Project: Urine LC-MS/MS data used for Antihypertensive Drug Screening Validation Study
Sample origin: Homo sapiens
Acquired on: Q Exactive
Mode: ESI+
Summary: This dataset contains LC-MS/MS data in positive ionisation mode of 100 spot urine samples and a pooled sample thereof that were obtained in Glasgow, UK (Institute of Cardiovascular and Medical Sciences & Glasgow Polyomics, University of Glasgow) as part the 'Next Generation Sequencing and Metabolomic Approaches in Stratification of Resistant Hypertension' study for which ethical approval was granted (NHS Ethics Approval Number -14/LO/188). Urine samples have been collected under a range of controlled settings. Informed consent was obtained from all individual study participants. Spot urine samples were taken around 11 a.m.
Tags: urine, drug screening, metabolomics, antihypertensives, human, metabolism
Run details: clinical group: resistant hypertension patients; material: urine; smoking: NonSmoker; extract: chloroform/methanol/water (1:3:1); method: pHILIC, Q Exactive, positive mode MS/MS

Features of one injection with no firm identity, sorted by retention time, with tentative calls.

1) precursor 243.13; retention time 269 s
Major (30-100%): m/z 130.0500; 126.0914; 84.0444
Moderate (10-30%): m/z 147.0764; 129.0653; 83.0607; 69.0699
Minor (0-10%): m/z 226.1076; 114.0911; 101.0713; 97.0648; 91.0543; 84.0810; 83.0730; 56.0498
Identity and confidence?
By mass alone: 147.0764 C5H11N2O3+, 114.0911 C6H12NO+, 69.0699 C5H9+, 56.0498 C3H6N+. Formula: undetermined. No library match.

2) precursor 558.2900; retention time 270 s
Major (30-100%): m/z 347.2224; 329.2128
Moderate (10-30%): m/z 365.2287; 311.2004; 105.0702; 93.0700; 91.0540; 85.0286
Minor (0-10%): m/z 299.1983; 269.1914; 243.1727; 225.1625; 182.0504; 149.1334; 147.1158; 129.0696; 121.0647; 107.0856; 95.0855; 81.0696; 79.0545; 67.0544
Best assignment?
By mass alone: 129.0696 C10H9+, 121.0647 C8H9O+, 107.0856 C8H11+, 105.0702 C8H9+, 95.0855 C7H11+, 93.0700 C7H9+, 91.0540 C7H7+, 85.0286 C4H5O2+, 81.0696 C6H9+, 79.0545 C6H7+, 67.0544 C5H7+. Formula: undetermined. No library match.

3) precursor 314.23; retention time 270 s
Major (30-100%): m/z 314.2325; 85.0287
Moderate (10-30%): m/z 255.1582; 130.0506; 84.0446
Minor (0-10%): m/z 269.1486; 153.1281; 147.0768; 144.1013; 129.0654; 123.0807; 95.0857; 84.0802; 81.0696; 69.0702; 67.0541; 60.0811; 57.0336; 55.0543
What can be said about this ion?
By mass alone: 95.0857 C7H11+, 85.0287 C4H5O2+, 84.0446 C4H6NO+, 69.0702 C5H9+, 67.0541 C5H7+, 60.0811 C3H10N+. Commonly read as 85.0287 (the acylcarnitine marker), though other structures fit. Formula: undetermined. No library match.

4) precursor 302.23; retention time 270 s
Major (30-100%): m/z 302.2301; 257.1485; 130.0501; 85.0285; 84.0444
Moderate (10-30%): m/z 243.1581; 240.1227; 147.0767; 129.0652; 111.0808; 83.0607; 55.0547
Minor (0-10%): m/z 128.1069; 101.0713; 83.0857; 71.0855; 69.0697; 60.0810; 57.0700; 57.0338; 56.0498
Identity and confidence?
By mass alone: 101.0713 C4H9N2O+, 85.0285 C4H5O2+, 84.0444 C4H6NO+, 83.0857 C6H11+, 83.0607 C4H7N2+, 60.0810 C3H10N+, 56.0498 C3H6N+, 55.0547 C4H7+. Commonly read as 85.0285 (the acylcarnitine marker), 84.0444 (glutamate or glutamine fragment), though other structures fit. Formula: undetermined. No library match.

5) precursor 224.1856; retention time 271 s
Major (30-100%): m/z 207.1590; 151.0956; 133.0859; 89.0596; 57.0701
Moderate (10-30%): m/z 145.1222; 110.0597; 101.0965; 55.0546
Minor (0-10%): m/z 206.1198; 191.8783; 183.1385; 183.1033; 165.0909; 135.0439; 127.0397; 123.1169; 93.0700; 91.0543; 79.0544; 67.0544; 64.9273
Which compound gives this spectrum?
Formula: undetermined. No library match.

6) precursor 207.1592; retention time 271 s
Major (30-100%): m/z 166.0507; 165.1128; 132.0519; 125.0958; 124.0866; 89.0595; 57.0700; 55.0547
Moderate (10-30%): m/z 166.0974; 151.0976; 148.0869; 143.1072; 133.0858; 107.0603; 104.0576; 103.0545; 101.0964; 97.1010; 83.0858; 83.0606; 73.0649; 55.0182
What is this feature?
By mass alone: 151.0976 C7H11N4+, 148.0869 C8H10N3+, 133.0858 C6H13O3+, 124.0866 C6H10N3+, 107.0603 C6H7N2+, 101.0964 C6H13O+, 89.0595 C4H9O2+, 83.0606 C4H7N2+, 73.0649 C4H9O+, 57.0700 C4H9+. Commonly read as 89.0595 (polyethylene glycol unit), though other structures fit. Formula: undetermined. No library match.

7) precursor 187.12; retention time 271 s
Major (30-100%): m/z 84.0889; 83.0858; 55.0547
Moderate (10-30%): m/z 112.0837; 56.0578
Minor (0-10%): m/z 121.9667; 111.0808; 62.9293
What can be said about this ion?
By mass alone: 111.0808 C7H11O+, 83.0858 C6H11+, 55.0547 C4H7+. Formula: undetermined. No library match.

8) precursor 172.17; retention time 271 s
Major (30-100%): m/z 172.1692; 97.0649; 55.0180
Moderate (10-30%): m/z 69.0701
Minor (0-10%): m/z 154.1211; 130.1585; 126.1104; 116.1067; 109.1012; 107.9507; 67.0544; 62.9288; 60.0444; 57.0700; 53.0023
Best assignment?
By mass alone: 130.1585 C8H20N+, 116.1067 C6H14NO+, 69.0701 C5H9+, 60.0444 C2H6NO+. Formula: undetermined. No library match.

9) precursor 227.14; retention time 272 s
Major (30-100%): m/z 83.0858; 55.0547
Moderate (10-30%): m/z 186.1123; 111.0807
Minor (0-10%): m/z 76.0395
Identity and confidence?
By mass alone: 111.0807 C7H11O+, 83.0858 C6H11+, 55.0547 C4H7+. Formula: undetermined. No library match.

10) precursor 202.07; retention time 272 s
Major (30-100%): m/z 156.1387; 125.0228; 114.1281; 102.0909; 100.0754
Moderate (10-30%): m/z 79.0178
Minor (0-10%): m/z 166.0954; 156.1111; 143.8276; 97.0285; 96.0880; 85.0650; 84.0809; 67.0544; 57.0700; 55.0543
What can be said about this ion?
By mass alone: 102.0909 C5H12NO+, 100.0754 C5H10NO+, 97.0285 C5H5O2+, 85.0650 C5H9O+, 84.0809 C5H10N+, 79.0178 C5H3O+, 67.0544 C5H7+, 57.0700 C4H9+, 55.0543 C4H7+. Formula: undetermined. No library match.

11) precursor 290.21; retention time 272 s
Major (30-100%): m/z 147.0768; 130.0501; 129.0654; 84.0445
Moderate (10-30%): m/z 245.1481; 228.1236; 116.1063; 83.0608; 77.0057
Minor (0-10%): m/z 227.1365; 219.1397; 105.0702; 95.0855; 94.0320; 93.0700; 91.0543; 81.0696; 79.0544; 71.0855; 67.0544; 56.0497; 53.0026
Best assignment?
By mass alone: 105.0702 C8H9+, 93.0700 C7H9+, 91.0543 C7H7+, 84.0445 C4H6NO+, 83.0608 C4H7N2+, 81.0696 C6H9+, 79.0544 C6H7+, 71.0855 C5H11+, 67.0544 C5H7+, 56.0497 C3H6N+. Commonly read as 84.0445 (glutamate or glutamine fragment), though other structures fit. Formula: undetermined. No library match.

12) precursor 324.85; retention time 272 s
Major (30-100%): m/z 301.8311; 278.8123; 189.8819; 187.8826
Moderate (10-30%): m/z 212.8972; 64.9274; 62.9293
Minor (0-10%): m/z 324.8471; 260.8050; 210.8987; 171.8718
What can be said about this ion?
Likely inorganic or metal-containing ion. Estimated probability 0.80.

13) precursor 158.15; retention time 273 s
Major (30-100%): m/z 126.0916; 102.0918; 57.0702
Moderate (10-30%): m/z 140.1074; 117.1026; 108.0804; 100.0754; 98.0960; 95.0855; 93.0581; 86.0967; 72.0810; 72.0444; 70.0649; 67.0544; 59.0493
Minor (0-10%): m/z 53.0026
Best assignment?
Formula: undetermined. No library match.

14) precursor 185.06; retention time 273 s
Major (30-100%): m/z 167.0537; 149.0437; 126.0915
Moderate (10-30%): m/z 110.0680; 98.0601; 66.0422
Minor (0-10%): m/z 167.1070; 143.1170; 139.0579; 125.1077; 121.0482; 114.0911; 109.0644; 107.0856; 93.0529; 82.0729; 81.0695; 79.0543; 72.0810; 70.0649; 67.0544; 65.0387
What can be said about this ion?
Likely siloxane background ion. Estimated probability 0.95.

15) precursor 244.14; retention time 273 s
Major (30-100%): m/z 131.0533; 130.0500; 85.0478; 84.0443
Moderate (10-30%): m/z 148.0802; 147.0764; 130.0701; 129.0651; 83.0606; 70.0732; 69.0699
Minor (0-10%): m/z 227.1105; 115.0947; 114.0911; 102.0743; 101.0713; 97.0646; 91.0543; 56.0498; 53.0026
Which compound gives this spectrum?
By mass alone: 147.0764 C5H11N2O3+, 114.0911 C6H12NO+, 97.0646 C6H9O+, 84.0443 C4H6NO+, 83.0606 C4H7N2+. Commonly read as 84.0443 (glutamate or glutamine fragment), though other structures fit. Formula: undetermined. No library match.
